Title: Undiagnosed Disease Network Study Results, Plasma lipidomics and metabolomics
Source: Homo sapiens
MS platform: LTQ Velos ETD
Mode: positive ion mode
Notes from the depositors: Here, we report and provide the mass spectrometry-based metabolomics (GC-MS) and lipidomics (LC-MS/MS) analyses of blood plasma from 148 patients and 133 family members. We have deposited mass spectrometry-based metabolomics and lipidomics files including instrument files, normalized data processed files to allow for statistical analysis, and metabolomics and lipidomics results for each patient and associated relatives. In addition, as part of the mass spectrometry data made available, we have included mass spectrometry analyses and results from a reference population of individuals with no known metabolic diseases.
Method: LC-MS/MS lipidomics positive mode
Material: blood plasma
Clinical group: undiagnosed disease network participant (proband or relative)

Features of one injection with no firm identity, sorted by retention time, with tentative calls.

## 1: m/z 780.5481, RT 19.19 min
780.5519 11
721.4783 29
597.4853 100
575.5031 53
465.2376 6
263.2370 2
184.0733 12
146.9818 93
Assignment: C42H80NNaO8P+; most likely C42H80NO8P as [M+Na]+. No structure assigned. Likely class: Glycerophospholipids.
Annotated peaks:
- 146.9818 C2H5NaO4P+
- 465.2376 C23H39NaO6P+
- 575.5031 C37H67O4+
- 721.4783 C39H71NaO8P+ (C3H9N lost)
- 780.5519 precursor

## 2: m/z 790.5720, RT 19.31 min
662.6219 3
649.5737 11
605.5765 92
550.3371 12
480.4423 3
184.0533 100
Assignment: Ion formula probably C46H81NO7P+. A better scan would help confirm this.

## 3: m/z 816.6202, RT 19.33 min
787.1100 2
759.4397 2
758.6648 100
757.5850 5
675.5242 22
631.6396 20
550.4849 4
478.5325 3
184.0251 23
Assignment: Ion formula probably C44H87N3O8P+. Another ion of the same compound would help confirm this. Much of the strong signal is not assigned to this ion.

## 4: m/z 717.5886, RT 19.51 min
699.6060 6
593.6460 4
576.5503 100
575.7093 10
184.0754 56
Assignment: C40H82N2O6P+; most likely C40H81N2O6P as [M+H]+. No structure assigned.
Annotated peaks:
- 184.0754 C12H10NO+

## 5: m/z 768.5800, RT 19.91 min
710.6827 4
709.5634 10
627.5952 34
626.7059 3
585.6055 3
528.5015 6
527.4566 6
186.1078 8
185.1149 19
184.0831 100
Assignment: Ion formula probably C44H81NO7P+. The selected precursor is its M+2 isotope peak.

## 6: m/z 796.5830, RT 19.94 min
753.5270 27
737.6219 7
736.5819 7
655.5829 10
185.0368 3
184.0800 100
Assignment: Ion formula probably C45H83NO8P+.

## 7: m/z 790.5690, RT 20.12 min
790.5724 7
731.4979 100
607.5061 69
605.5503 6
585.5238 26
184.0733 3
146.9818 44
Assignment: C44H82NNaO7P+; most likely C44H82NO7P as [M+Na]+. No structure assigned.
Annotated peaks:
- 146.9818 C2H5NaO4P+
- 585.5238 C39H69O3+
- 605.5503 C39H73O4+
- 731.4979 C41H73NaO7P+ (C3H9N lost)
- 790.5724 precursor

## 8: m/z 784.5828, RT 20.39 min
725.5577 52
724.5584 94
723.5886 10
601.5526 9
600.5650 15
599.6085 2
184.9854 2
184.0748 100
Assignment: C44H83NO8P+; most likely C44H82NO8P as [M+H]+. No structure assigned.
